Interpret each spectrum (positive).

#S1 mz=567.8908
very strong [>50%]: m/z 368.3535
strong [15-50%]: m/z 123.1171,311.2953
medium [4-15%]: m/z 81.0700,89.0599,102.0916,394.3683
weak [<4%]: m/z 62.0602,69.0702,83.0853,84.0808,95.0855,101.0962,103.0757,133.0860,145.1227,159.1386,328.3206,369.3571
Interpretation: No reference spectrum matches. No formula scored well. By mass alone: 123.1171 C9H15+, 102.0916 C5H12NO+, 89.0599 C4H9O2+, 81.0700 C6H9+. The spectrum may be mixed. It comes off at 6.7 min. Collision energy 30.

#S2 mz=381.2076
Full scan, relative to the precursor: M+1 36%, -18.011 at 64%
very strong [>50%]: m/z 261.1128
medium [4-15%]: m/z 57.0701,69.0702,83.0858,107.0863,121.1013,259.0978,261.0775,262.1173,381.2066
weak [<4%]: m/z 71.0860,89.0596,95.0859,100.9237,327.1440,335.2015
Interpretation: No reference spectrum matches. Ranked ion formulas (unconfirmed): C24H29O4+ 0.90. If C24H29O4+: assigned ions: 261.1128 C15H17O4+, 259.0978 C15H15O4+, 121.1013 C9H13+, 107.0863 C8H11+, 83.0858 C6H11+, 69.0702 C5H9+, 57.0701 C4H9+. It comes off at 6.7 min. Collision energy 30.

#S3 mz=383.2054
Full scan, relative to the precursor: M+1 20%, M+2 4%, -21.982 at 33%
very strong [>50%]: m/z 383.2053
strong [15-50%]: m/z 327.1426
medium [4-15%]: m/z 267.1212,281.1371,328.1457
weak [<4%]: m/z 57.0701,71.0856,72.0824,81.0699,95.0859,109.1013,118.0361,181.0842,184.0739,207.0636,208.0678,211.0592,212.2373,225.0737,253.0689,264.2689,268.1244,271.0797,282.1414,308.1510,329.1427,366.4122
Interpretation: Likely Tributyl citrate, CCCCOC(=O)CC(O)(CC(=O)OCCCC)C(=O)OCCCC (C18H32O7, [M+Na]+). Likely class: Carboxylic acids and derivatives. (p = 0.85). It comes off at 6.7 min. Collision energy 30.
Structure candidates for C18H32O7 [M+Na]+, most likely first: Tributyl citrate, CCCCOC(=O)CC(O)(CC(=O)OCCCC)C(=O)OCCCC: 0.85; tris(2-methylpropyl) 2-hydroxypropane-1,2,3-tricarboxylate, CC(C)COC(=O)CC(O)(CC(=O)OCC(C)C)C(=O)OCC(C)C: 0.06; none of these: 0.09
Peak formulas, by exact mass: m/z 57.0701 C4H9+ from *CCCC; m/z 81.0699 C6H9+; m/z 181.0842 C8H14NaO3+; m/z 207.0636 C9H12NaO4+; m/z 225.0737 C9H14NaO5+; m/z 253.0689 C10H14NaO6+; m/z 267.1212 C12H20NaO5+; m/z 271.0797 C10H16NaO7+; m/z 281.1371 C13H22NaO5+; m/z 327.1426 C14H24NaO7+; m/z 383.2053 C18H32NaO7+ (precursor)

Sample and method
Acquired on: Thermo Orbitrap Exploris 120
This injection: group: thermophile; material: sterilized milk culture; strain: isolate FR1; method: positive ion mode; treatment: thermophilic isolate inoculated, 55 C for 48 hours; chromatography: Reversed phase; ACQUITY UPLC HSS T3 (150 x 2.1mm,1.8um)
Title: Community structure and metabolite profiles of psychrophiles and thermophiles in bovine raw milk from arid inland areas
